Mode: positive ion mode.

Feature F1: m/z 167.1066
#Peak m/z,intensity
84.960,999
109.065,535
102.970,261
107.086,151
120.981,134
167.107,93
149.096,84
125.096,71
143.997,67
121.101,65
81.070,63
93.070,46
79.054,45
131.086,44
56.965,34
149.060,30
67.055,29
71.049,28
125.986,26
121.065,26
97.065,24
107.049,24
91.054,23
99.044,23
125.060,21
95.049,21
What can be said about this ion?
Ion C10H15O2+, likely [M+H]+ of C10H14O2; structure open. Much of the strong signal is not assigned to this ion. Elutes at 1.9 min.

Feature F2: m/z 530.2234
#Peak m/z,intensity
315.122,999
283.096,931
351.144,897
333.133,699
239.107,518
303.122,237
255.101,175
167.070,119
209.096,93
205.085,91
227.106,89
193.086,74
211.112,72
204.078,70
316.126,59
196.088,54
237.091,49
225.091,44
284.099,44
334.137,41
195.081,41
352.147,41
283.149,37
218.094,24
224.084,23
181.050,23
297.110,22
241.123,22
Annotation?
Best ion formula, uncertain: C24H36NO12+. Elutes at 2.0 min.
Assigned peaks: 167.070 C9H11O3+; 193.086 C11H13O3+; 195.081 C14H11O+; 205.085 C12H13O3+; 209.096 C15H13O+; 211.112 C15H15O+; 225.091 C15H13O2+; 227.106 C15H15O2+; 237.091 C16H13O2+; 239.107 C16H15O2+; 255.101 C16H15O3+; 283.096 C17H15O4+; 303.122 C17H19O5+; 333.133 C18H21O6+; 351.144 C18H23O7+

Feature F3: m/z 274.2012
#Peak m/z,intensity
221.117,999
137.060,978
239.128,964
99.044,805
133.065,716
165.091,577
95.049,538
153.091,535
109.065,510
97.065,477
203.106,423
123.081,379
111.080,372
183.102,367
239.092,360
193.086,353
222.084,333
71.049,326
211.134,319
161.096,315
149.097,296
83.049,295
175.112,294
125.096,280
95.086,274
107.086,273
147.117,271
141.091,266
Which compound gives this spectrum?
Composition C14H28NO4+; not identified further. Elutes at 2.0 min.
Assigned peaks: 71.049 C4H7O+; 83.049 C5H7O+; 95.049 C6H7O+; 95.086 C7H11+; 97.065 C6H9O+; 99.044 C5H7O2+; 107.086 C8H11+; 109.065 C7H9O+; 111.080 C7H11O+; 133.065 C9H9O+; 137.060 C8H9O2+; 141.091 C8H13O2+; 147.117 C11H15+; 149.097 C10H13O+; 161.096 C11H13O+; 175.112 C12H15O+ (loss of C2H13NO3); 211.134 C12H19O3+ (loss of C2H9NO)

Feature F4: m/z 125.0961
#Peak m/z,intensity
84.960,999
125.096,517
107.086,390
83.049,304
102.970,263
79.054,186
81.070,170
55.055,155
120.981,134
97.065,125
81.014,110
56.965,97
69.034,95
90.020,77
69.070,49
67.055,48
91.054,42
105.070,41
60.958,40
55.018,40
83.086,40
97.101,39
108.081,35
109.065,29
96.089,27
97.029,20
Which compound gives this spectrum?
Ion C8H13O+, likely [M+H]+ of C8H12O; structure open. Elutes at 2.0 min.

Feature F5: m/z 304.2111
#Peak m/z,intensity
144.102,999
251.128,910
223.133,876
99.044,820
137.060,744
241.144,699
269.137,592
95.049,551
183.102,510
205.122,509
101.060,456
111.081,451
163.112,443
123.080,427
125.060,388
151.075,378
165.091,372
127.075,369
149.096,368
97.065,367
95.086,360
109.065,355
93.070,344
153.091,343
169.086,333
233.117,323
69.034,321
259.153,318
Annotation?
Tentatively the lipid CAR 8:0;O (C15H29NO5, [M+H]+). This scan alone may not settle the call. Elutes at 2.0 min.
Assigned peaks: 69.034 C4H5O+; 93.070 C7H9+; 95.049 C6H7O+; 95.086 C7H11+; 97.065 C6H9O+; 99.044 C5H7O2+; 101.060 C5H9O2+; 109.065 C7H9O+; 111.081 C7H11O+; 125.060 C7H9O2+; 127.075 C7H11O2+; 137.060 C8H9O2+; 144.102 C7H14NO2+; 149.096 C10H13O+; 151.075 C9H11O2+; 153.091 C9H13O2+; 163.112 C11H15O+; 165.091 C10H13O2+; 205.122 C13H17O2+ (loss of C2H13NO3); 223.133 C13H19O3+ (loss of C2H11NO2); 241.144 C13H21O4+ (loss of C2H9NO); 259.153 C13H23O5+ (loss of C2H7N)

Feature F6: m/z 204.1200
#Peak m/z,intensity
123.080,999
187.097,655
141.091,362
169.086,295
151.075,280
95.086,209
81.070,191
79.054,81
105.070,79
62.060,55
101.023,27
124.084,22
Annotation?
By mass alone: 62.060 C2H8NO+. Elutes at 2.0 min.

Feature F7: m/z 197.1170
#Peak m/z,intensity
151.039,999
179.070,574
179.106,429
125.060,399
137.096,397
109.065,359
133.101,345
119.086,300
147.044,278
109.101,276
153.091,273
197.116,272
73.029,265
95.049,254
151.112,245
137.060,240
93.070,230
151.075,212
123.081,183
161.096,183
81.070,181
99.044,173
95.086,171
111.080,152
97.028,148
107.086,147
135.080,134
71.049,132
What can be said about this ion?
Composition C11H17O3+; not identified further. Elutes at 2.0 min.
Assigned peaks: 71.049 C4H7O+; 73.029 C3H5O2+; 81.070 C6H9+; 93.070 C7H9+; 95.049 C6H7O+; 95.086 C7H11+; 97.028 C5H5O2+; 99.044 C5H7O2+ (loss of C6H10O); 107.086 C8H11+ (loss of C3H6O3); 109.065 C7H9O+ (loss of C4H8O2); 109.101 C8H13+ (loss of C3H4O3); 111.080 C7H11O+ (loss of C4H6O2); 119.086 C9H11+ (loss of C2H6O3); 125.060 C7H9O2+ (loss of C4H8O); 137.060 C8H9O2+ (loss of C3H8O); 137.096 C9H13O+ (loss of C2H4O2); 151.075 C9H11O2+ (loss of C2H6O); 151.112 C10H15O+ (loss of CH2O2); 153.091 C9H13O2+ (loss of C2H4O); 161.096 C11H13O+ (loss of 2 H2O); 179.106 C11H15O2+ (loss of H2O); 197.116 C11H17O3+ precursor

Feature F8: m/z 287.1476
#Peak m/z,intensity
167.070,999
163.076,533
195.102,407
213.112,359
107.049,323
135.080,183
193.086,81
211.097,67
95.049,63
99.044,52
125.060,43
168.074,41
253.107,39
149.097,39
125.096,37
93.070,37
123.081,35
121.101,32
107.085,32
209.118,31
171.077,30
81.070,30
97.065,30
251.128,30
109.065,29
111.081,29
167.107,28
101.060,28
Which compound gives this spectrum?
Ion C14H23O6+, likely [M+H]+ of C14H22O6; structure open. Elutes at 2.0 min.
Structure candidates for C14H22O6 [M+H]+, most likely first: COc1cc(CCCO)cc(OC)c1OC(CO)CO 0.14; other 0.86
Assigned peaks: 95.049 C6H7O+; 99.044 C5H7O2+; 107.049 C7H7O+; 125.060 C7H9O2+; 167.070 C9H11O3+; 193.086 C11H13O3+ (loss of C3H10O3); 195.102 C11H15O3+ (loss of C3H8O3); 211.097 C11H15O4+ (loss of C3H8O2); 213.112 C11H17O4+ (loss of C3H6O2)

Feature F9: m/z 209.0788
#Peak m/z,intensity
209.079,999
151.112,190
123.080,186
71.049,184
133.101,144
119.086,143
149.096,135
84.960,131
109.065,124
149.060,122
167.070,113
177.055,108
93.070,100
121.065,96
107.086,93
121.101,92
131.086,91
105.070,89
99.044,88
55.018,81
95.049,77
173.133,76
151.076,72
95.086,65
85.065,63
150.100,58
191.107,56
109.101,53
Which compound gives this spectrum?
Best ion formula, uncertain: C9H14NaO4+. The call may need more than this one scan. Elutes at 2.0 min.
Assigned peaks: 55.018 C3H3O+; 71.049 C4H7O+; 85.065 C5H9O+; 93.070 C7H9+; 95.049 C6H7O+; 95.086 C7H11+; 99.044 C5H7O2+; 105.070 C8H9+; 107.086 C8H11+; 109.065 C7H9O+; 121.065 C8H9O+ (loss of CH5NaO3); 149.060 C9H9O2+ (loss of H5NaO2); 151.076 C9H11O2+ (loss of H3NaO2); 167.070 C9H11O3+ (loss of H3NaO); 209.079 C9H14NaO4+ precursor

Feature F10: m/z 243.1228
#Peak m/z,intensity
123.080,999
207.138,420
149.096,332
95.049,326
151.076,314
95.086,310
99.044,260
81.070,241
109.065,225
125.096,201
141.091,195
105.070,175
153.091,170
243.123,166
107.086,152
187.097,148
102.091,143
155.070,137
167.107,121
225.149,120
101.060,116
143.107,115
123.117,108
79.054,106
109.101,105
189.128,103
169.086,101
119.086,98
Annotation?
Ion C12H19O5+, likely [M+H]+ of C12H18O5; structure open. Elutes at 2.0 min.
Assigned peaks: 79.054 C6H7+; 81.070 C6H9+; 95.049 C6H7O+; 95.086 C7H11+; 99.044 C5H7O2+; 101.060 C5H9O2+; 105.070 C8H9+; 107.086 C8H11+; 109.065 C7H9O+; 109.101 C8H13+; 119.086 C9H11+; 123.117 C9H15+; 141.091 C8H13O2+; 143.107 C8H15O2+; 149.096 C10H13O+ (loss of C2H6O4); 151.076 C9H11O2+ (loss of C3H8O3); 153.091 C9H13O2+ (loss of C3H6O3); 155.070 C8H11O3+ (loss of C4H8O2); 167.107 C10H15O2+ (loss of C2H4O3); 169.086 C9H13O3+ (loss of C3H6O2); 187.097 C9H15O4+ (loss of C3H4O); 243.123 C12H19O5+ precursor

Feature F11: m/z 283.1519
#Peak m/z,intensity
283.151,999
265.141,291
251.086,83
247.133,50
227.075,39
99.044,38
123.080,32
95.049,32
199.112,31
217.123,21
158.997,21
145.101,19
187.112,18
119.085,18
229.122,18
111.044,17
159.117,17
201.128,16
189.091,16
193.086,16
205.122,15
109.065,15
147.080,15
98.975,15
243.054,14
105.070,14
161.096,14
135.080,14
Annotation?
Best ion formula, uncertain: C13H24NaO5+. This scan alone may not settle the call. Elutes at 2.0 min.
Assigned peaks: 95.049 C6H7O+; 99.044 C5H7O2+; 105.070 C8H9+; 109.065 C7H9O+; 111.044 C6H7O2+; 119.085 C9H11+; 145.101 C11H13+; 147.080 C10H11O+; 159.117 C12H15+; 161.096 C11H13O+; 187.112 C13H15O+ (loss of H9NaO4); 205.122 C13H17O2+ (loss of H7NaO3); 265.141 C13H22NaO4+ (loss of H2O); 283.151 C13H24NaO5+ precursor

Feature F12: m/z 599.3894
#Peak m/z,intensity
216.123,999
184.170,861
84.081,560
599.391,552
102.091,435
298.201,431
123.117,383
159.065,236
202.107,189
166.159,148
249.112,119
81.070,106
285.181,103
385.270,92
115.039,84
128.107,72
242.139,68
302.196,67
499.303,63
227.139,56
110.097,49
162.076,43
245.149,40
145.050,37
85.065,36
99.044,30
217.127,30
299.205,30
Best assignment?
Best ion formula, uncertain: C31H55N2O9+. Elutes at 2.1 min.
Assigned peaks: 81.070 C6H9+; 84.081 C5H10N+; 102.091 C5H12NO+; 110.097 C7H12N+; 115.039 C5H7O3+; 123.117 C9H15+; 128.107 C7H14NO+; 159.065 C7H11O4+; 162.076 C6H12NO4+; 166.159 C11H20N+; 184.170 C11H22NO+; 202.107 C9H16NO4+; 216.123 C10H18NO4+; 227.139 C11H19N2O3+; 242.139 C12H20NO4+; 245.149 C11H21N2O4+; 249.112 C14H17O4+; 285.181 C14H25N2O4+; 298.201 C16H28NO4+; 302.196 C15H28NO5+; 385.270 C20H37N2O5+; 599.391 C31H55N2O9+ precursor

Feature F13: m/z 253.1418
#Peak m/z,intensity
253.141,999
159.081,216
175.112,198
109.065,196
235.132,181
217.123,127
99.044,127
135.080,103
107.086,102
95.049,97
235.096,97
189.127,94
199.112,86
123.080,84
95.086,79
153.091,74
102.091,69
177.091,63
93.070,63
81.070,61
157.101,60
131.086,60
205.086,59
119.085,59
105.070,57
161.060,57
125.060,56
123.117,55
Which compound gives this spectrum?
Losses from the precursor: H2O to 235.132. By mass alone: 131.086 C10H11+, 125.060 C7H9O2+, 123.117 C9H15+, 119.085 C9H11+, 109.065 C7H9O+, 107.086 C8H11+, 105.070 C8H9+, 95.086 C7H11+, 95.049 C6H7O+, 93.070 C7H9+, 81.070 C6H9+. Elutes at 2.1 min.

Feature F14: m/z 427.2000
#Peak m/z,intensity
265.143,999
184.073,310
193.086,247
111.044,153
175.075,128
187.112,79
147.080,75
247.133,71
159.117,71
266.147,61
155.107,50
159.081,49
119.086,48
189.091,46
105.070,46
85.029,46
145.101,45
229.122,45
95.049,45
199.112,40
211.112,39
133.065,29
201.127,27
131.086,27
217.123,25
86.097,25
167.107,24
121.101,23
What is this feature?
Likely calcium adduct ion: CaC18H33N3O6+. Elutes at 2.1 min.

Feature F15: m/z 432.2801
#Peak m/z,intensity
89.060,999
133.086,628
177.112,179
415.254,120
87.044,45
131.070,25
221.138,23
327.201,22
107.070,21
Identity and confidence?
Likely Nonaethylene glycol, OCCOCCOCCOCCOCCOCCOCCOCCOCCO (C18H38O10, [M+NH4]+). Class: Organooxygen compounds. Elutes at 2.1 min.
Structure candidates for C18H38O10 [M+NH4]+, most likely first: Nonaethylene glycol, OCCOCCOCCOCCOCCOCCOCCOCCOCCO 0.88; other 0.12
Assigned peaks: 87.044 C4H7O2+; 89.060 C4H9O2+; 177.112 C8H17O4+; 415.254 C18H39O10+ (loss of NH3)

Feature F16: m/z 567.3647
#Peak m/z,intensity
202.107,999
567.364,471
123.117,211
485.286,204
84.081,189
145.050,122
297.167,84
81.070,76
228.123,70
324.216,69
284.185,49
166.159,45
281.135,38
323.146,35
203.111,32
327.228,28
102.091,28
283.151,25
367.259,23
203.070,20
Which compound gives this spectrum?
Ion C30H51N2O8+, likely [M+H]+ of C30H50N2O8; structure open. Elutes at 2.1 min.
Assigned peaks: 81.070 C6H9+; 84.081 C5H10N+; 123.117 C9H15+; 145.050 C6H9O4+; 166.159 C11H20N+; 202.107 C9H16NO4+; 228.123 C11H18NO4+; 284.185 C15H26NO4+; 297.167 C11H25N2O7+; 324.216 C18H30NO4+; 485.286 C24H41N2O8+ (loss of C6H10); 567.364 C30H51N2O8+ precursor

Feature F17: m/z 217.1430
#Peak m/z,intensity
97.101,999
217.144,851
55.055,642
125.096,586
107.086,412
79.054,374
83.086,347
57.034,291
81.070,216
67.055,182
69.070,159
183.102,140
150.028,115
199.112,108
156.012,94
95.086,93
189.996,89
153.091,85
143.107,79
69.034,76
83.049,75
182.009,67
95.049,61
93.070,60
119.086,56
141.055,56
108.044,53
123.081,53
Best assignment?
Tentatively the lipid MG 8:1 (C11H20O4, [M+H]+). Elutes at 2.1 min.
Assigned peaks: 55.055 C4H7+; 57.034 C3H5O+; 67.055 C5H7+; 69.034 C4H5O+; 69.070 C5H9+; 79.054 C6H7+; 81.070 C6H9+; 83.049 C5H7O+; 83.086 C6H11+; 93.070 C7H9+; 95.049 C6H7O+; 95.086 C7H11+; 97.101 C7H13+; 107.086 C8H11+; 119.086 C9H11+ (loss of C2H10O4); 143.107 C8H15O2+ (loss of C3H6O2); 153.091 C9H13O2+ (loss of C2H8O2); 183.102 C10H15O3+ (loss of CH6O); 217.144 C11H21O4+ precursor

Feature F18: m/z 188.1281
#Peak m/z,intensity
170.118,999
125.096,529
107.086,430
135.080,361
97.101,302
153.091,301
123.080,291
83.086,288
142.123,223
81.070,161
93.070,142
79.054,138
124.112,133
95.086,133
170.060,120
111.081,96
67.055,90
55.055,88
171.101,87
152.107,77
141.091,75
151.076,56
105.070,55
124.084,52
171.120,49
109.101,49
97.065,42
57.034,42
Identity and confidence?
Tentatively 9-amino-9-oxononanoic acid, NC(=O)CCCCCCCC(=O)O (C9H17NO3, [M+H]+). Class: Fatty Acyls. Elutes at 2.1 min.
Structure candidates for C9H17NO3 [M+H]+, most likely first: 9-amino-9-oxononanoic acid, NC(=O)CCCCCCCC(=O)O 0.50; 8-amino-7-oxononanoic acid, CC(N)C(=O)CCCCCC(=O)O 0.07; 8-amino-2-methyl-8-oxooctanoic acid, CC(CCCCCC(N)=O)C(=O)O 0.05; other 0.38
Assigned peaks: 55.055 C4H7+; 57.034 C3H5O+; 67.055 C5H7+; 79.054 C6H7+; 81.070 C6H9+; 83.086 C6H11+; 93.070 C7H9+ (loss of C2H9NO3); 95.086 C7H11+ (loss of C2H7NO3); 97.065 C6H9O+ (loss of C3H9NO2); 97.101 C7H13+ (loss of C2H5NO3); 105.070 C8H9+ (loss of CH9NO3); 107.086 C8H11+ (loss of CH7NO3); 109.101 C8H13+ (loss of CH5NO3); 111.081 C7H11O+ (loss of C2H7NO2); 124.112 C8H14N+ (loss of CH2O2 + H2O); 141.091 C8H13O2+ (loss of CH5NO); 142.123 C8H16NO+ (loss of CH2O2); 152.107 C9H14NO+ (loss of 2 H2O); 153.091 C9H13O2+ (loss of H2O + NH3); 170.118 C9H16NO2+ (loss of H2O); 171.101 C9H15O3+ (loss of NH3)

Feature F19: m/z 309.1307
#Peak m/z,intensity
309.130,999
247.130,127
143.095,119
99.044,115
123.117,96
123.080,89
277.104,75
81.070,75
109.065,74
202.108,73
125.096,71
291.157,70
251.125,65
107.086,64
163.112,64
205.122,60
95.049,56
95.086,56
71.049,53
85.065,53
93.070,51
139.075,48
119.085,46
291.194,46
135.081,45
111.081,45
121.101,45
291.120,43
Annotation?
Losses from the precursor: H2O to 291.120, CH4O to 277.104. By mass alone: 123.117 C9H15+, 119.085 C9H11+, 111.081 C7H11O+, 107.086 C8H11+, 95.086 C7H11+, 93.070 C7H9+, 85.065 C5H9O+, 81.070 C6H9+, 71.049 C4H7O+. Elutes at 2.2 min.

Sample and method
Source: Homo sapiens
MS platform: Q Exactive
Extract: ethanol-water (9:1)
Material: oral cavity
Clinical group: healthy
Method: C18 positive ESI, Q Exactive
Title: Amerindians UrbanizationGradient
MassIVE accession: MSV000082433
